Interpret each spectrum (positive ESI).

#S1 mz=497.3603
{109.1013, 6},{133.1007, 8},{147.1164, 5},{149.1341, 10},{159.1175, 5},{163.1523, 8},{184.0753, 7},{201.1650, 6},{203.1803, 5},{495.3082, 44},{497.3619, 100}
Best ion formula, uncertain: C32H49O4+. A better scan would help confirm this. tR 6.7 min.

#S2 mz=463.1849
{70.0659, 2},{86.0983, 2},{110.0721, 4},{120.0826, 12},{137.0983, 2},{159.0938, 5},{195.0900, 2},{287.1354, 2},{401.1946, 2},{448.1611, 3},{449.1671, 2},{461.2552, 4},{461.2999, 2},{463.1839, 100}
Ion formula C24H28N2NaO6+; adduct and structure open. This ion alone may not settle the call. tR 4.4 min.

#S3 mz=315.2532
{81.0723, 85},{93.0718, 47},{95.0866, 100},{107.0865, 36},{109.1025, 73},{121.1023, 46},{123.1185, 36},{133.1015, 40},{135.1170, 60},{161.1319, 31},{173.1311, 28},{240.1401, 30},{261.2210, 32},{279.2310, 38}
Ion C18H35O4+, likely [M+H]+ of C18H34O4; structure open. tR 5.9 min.

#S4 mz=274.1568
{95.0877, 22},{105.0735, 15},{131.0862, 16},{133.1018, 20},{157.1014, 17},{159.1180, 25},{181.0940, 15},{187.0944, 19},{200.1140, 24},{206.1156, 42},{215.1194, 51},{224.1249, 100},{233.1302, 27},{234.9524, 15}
Fragments with one fitting formula: 159.1180 C12H15+, 157.1014 C12H13+, 133.1018 C10H13+, 131.0862 C10H11+. tR 5.3 min.

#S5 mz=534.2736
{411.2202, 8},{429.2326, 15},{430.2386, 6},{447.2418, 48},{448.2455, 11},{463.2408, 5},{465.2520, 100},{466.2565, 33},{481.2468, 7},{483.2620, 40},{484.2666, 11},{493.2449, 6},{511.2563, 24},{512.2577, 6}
Formula candidates: C25H44NO9S+ (72% of fragment height). tR 5.4 min.

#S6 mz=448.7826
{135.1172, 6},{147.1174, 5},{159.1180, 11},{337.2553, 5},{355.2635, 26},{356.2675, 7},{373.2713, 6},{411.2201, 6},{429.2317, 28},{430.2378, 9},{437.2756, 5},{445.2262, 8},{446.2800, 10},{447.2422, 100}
Fragments with one fitting formula: 159.1180 C12H15+, 147.1174 C11H15+, 135.1172 C10H15+. tR 5.3 min.

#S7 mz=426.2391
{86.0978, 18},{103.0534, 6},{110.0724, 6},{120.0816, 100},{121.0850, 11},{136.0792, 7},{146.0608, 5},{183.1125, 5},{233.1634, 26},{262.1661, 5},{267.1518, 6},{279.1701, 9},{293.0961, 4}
Tentatively Leu-Phe-Phe, CC(C)CC(N)C(=O)NC(Cc1ccccc1)C(=O)NC(Cc1ccccc1)C(=O)O or a related isomer (C24H31N3O4, [M+H]+). (p = 0.53). tR 4.3 min.
Ranked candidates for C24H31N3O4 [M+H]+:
- Phe-Leu-Phe, CC(C)CC(NC(=O)C(N)Cc1ccccc1)C(=O)NC(Cc1ccccc1)C(=O)O, p=0.25
- Leu-Phe-Phe, CC(C)CC(N)C(=O)NC(Cc1ccccc1)C(=O)NC(Cc1ccccc1)C(=O)O, p=0.14
- Phe-Phe-Leu, CC(C)CC(NC(=O)C(Cc1ccccc1)NC(=O)C(N)Cc1ccccc1)C(=O)O, p=0.04
- Phe-Ile-Phe, CCC(C)C(NC(=O)C(N)Cc1ccccc1)C(=O)NC(Cc1ccccc1)C(=O)O, p=0.03
- something else, p=0.54
Peaks:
- 279.1701 C15H23N2O3+
- 183.1125 C9H15N2O2+
- 146.0608 C9H8NO+
- 120.0816 C8H10N+
- 110.0724 C5H8N3+

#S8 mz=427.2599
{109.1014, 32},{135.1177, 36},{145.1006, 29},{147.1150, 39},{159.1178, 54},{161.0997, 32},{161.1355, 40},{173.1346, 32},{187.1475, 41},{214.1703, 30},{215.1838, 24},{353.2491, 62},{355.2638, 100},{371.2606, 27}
Fragments with one fitting formula: 159.1178 C12H15+, 135.1177 C10H15+, 109.1014 C8H13+. tR 5.4 min.

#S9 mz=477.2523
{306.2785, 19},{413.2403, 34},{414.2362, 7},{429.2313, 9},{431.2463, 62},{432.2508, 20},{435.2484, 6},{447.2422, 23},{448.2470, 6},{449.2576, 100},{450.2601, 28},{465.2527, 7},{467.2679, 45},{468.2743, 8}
Neutral losses: CO to 449.2576, CH2O to 447.2422. tR 6.4 min.

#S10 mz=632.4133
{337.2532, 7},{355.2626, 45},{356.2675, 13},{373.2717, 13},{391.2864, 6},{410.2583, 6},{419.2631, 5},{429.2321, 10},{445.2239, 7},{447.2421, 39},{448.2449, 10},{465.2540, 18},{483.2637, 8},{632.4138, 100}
Not annotated. tR 5.3 min.

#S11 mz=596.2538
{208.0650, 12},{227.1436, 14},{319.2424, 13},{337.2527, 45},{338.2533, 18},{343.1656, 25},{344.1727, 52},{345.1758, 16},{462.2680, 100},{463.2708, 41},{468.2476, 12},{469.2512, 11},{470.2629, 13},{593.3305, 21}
Tentatively 3-Sulfocholyltaurine, CC(CCC(=O)NCCS(=O)(=O)O)C1CCC2C3C(O)CC4CC(OS(=O)(=O)O)CCC4(C)C3CC(O)C12C or a related isomer (C26H45NO10S2, [M+H]+). (p = 0.52). tR 4.6 min.
Ranked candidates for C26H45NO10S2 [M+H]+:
- 3-Sulfocholyltaurine, CC(CCC(=O)NCCS(=O)(=O)O)C1CCC2C3C(O)CC4CC(OS(=O)(=O)O)CCC4(C)C3CC(O)C12C, p=0.42
- CC(CCC(=O)NCCS(=O)(=O)O)C1CCC2C3C(OS(=O)(=O)O)CC4CC(O)CCC4(C)C3CC(O)C12C, p=0.06
- something else, p=0.52
Peaks:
- 469.2512 C24H39NO6S+•
- 468.2476 C21H42NO6S2+
- 343.1656 C17H29NO2S2+•
- 337.2527 C24H33O+
- 319.2424 C24H31+
- 227.1436 C16H19O+
- 208.0650 C7H14NO4S+

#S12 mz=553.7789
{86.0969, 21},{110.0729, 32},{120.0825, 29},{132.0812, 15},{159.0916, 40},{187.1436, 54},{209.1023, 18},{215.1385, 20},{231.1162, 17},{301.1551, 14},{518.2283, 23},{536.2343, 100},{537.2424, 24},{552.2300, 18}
Fragments with one fitting formula: 159.0916 C10H11N2+, 132.0812 C9H10N+, 86.0969 C5H12N+. Possible markers: 159.0916 (tryptophan immonium), 86.0969 (leucine or isoleucine immonium). tR 4.4 min.

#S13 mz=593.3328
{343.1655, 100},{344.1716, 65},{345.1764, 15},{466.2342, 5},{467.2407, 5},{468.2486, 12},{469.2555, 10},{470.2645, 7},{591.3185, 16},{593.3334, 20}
Ion C33H45N4O6+, likely [M+H]+ of C33H44N4O6; structure open. Likely class: Tetrapyrroles and derivatives. (p = 0.88). tR 4.5 min.
Ranked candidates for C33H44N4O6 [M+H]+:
- CCC1=C(C)C(=O)NC1CC1=NC(=Cc2[nH]c(CC3NC(=O)C(CC)C3C)c(C)c2CCC(=O)O)C(CCC(=O)O)=C1C (in silico), p=0.12
- CCC=C(C)C(Cc1[nH]c(C=C2N=C(CC3NC(=O)C(C)=C3CC)C(C)=C2CCC(=O)O)c(CCC(=O)O)c1C)NC=O, p=0.04
- something else, p=0.84
Peaks:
- 593.3334 C33H45N4O6+ precursor
- 466.2342 C26H32N3O5+
- 344.1716 C14H24N4O6+•
- 343.1655 C19H23N2O4+

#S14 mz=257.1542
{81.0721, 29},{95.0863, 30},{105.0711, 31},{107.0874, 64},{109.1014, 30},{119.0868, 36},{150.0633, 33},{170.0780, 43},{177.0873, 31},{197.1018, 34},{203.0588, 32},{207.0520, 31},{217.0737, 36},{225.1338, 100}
Fragments with one fitting formula: 109.1014 C8H13+, 95.0863 C7H11+. tR 6.4 min.

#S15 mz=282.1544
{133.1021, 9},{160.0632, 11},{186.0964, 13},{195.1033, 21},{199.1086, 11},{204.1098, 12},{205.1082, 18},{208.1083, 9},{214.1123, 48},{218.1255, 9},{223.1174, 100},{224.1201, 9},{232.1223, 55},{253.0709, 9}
Fragments with one fitting formula: 133.1021 C10H13+. tR 5.5 min.

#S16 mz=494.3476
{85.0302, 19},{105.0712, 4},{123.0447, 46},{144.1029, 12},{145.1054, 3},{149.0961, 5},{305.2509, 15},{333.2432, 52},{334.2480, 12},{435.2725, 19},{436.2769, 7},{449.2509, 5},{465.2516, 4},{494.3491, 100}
Fragments with one fitting formula: 144.1029 C7H14NO2+, 123.0447 C7H7O2+. tR 5.8 min.

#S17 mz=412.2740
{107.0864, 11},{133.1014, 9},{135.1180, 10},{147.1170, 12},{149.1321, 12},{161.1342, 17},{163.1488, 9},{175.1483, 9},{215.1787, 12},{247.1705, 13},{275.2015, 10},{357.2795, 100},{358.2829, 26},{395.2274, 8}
Fragments with one fitting formula: 163.1488 C12H19+, 147.1170 C11H15+, 133.1014 C10H13+, 107.0864 C8H11+. tR 6.3 min.

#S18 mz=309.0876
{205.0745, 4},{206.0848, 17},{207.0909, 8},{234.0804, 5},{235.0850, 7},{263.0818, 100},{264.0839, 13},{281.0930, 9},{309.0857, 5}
Likely Flazin, O=C(O)c1cc2c([nH]c3ccccc32)c(-c2ccc(CO)o2)n1 (C17H12N2O4, [M+H]+). (p = 0.81). tR 4.5 min.
Ranked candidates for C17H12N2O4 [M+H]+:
- Flazin, O=C(O)c1cc2c([nH]c3ccccc32)c(-c2ccc(CO)o2)n1, p=0.81
- something else, p=0.19
Peaks:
- 309.0857 C17H13N2O4+ precursor
- 281.0930 C16H13N2O3+ (CO lost)
- 263.0818 C16H11N2O2+ (CH2O2 lost)
- 206.0848 C14H10N2+•

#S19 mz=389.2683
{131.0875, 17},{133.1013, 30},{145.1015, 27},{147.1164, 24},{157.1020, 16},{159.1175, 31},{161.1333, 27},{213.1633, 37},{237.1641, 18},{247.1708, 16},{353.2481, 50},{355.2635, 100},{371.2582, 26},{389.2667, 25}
Ion formula C24H37O4+; adduct and structure open. tR 5.5 min.

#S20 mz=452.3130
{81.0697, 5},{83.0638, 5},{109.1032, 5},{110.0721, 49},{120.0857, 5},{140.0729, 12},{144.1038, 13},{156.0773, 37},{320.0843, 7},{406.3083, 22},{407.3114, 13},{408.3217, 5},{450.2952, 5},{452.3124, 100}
Ion C24H42N3O5+, likely [M+H]+ of C24H41N3O5; structure open. A better scan would help confirm this. (p = 0.74). tR 4.6 min.
Peaks:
- 452.3124 C24H42N3O5+ precursor
- 406.3083 C23H40N3O3+ (CH2O2 lost)
- 156.0773 C6H10N3O2+
- 110.0721 C5H8N3+
- 81.0697 C6H9+

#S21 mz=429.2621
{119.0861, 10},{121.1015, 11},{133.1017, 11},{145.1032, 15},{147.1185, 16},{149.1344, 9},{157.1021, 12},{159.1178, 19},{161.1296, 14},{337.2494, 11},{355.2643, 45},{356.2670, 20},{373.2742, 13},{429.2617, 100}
Ion C24H38NaO5+, likely [M+Na]+ of C24H38O5; structure open. A better scan would help confirm this. (p = 0.92). tR 5.3 min.
Ranked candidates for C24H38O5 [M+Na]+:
- 3-Dehydrocholic acid, CC(CCC(=O)O)C1CCC2C3C(O)CC4CC(=O)CCC4(C)C3CC(O)C12C, p=0.25
- CC1CC(=O)C(C)(CCC(=O)O)C2CCC3(C)C(C(C)CCC(=O)O)CCC3C12, p=0.07
- CC(CCC(=O)O)C1CCC2C3C(O)CC4CC(O)CCC4(C)C3C(=O)CC12C, p=0.06
- CC(CCC(=O)O)C1CCC2C3C(=O)C(O)C4CC(O)CCC4(C)C3CCC12C, p=0.05
- something else, p=0.57
Peaks:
- 429.2617 C24H38NaO5+ precursor
- 355.2643 C24H35O2+ (H3NaO3 lost)
- 159.1178 C12H15+
- 157.1021 C12H13+
- 133.1017 C10H13+
- 121.1015 C9H13+
- 119.0861 C9H11+

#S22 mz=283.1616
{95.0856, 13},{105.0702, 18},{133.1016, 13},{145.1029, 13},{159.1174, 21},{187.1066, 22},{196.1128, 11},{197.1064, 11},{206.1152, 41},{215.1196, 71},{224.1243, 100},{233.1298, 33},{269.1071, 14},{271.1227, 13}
Fragments with one fitting formula: 95.0856 C7H11+. tR 5.2 min.

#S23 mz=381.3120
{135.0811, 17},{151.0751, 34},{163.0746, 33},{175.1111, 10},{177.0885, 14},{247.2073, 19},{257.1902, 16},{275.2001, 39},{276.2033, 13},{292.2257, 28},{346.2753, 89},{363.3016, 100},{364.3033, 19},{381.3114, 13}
Neutral losses: H2O to 363.3016, H2O + NH3 to 346.2753. Fragments with one fitting formula: 135.0811 C9H11O+. tR 5.5 min.

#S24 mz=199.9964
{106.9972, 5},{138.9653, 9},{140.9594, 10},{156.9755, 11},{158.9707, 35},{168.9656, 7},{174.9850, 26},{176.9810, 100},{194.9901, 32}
Reads as inorganic or metal-containing ion. (p = 0.80). tR 4.7 min.

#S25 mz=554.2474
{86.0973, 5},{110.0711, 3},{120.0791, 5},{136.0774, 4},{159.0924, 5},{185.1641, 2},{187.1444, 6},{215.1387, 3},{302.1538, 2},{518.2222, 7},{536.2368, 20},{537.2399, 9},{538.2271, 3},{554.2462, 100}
Fragments with one fitting formula: 159.0924 C10H11N2+, 110.0711 C5H8N3+, 86.0973 C5H12N+. Possible markers: 159.0924 (tryptophan immonium), 110.0711 (histidine immonium), 86.0973 (leucine or isoleucine immonium). tR 4.4 min.

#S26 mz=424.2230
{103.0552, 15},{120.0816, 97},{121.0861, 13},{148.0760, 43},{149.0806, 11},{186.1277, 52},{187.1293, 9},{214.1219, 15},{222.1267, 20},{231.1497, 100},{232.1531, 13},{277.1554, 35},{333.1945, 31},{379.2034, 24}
Ion C24H30N3O4+, likely [M+H]+ of C24H29N3O4; structure open. Likely class: Carboxylic acids and derivatives. (p = 0.76). tR 5.8 min.
Peaks:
- 379.2034 C23H27N2O3+ (CH3NO lost)
- 333.1945 C19H27NO4+•
- 277.1554 C15H21N2O3+
- 231.1497 C14H19N2O+
- 222.1267 C13H18O3+•
- 186.1277 C13H16N+
- 148.0760 C9H10NO+
- 120.0816 C8H10N+
- 103.0552 C8H7+

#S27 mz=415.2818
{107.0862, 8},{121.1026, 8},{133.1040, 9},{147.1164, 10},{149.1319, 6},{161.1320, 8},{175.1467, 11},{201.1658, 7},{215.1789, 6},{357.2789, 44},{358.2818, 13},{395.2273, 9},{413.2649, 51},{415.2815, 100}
Ion formula C24H40NaO4+; adduct and structure open. A better scan would help confirm this. tR 6.4 min.

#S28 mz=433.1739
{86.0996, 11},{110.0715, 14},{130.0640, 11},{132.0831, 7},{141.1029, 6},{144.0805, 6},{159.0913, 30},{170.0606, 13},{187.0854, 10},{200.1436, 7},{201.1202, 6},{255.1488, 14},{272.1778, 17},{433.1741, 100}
Tentatively COc1cc(C=CC(=O)NCCCCNC(=O)C=Cc2ccc(O)cc2)ccc1O (C23H26N2O5, [M+Na]+). This ion alone may not settle the call. (p = 0.68). tR 4.3 min.
Peaks:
- 433.1741 C23H26N2NaO5+ precursor
- 272.1778 C18H24O2+•
- 200.1436 C14H18N+
- 187.0854 C9H12N2NaO+
- 170.0606 C11H8NO+
- 159.0913 C10H11N2+
- 144.0805 C10H10N+
- 141.1029 C7H13N2O+
- 130.0640 C7H9NNa+

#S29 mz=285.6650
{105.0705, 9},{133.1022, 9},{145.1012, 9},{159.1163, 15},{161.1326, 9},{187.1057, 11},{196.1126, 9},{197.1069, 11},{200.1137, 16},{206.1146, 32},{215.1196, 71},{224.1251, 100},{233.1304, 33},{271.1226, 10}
Unassigned. tR 5.2 min.

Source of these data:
Organism or sample type: Mus musculus
Mass spectrometer: maXis
Study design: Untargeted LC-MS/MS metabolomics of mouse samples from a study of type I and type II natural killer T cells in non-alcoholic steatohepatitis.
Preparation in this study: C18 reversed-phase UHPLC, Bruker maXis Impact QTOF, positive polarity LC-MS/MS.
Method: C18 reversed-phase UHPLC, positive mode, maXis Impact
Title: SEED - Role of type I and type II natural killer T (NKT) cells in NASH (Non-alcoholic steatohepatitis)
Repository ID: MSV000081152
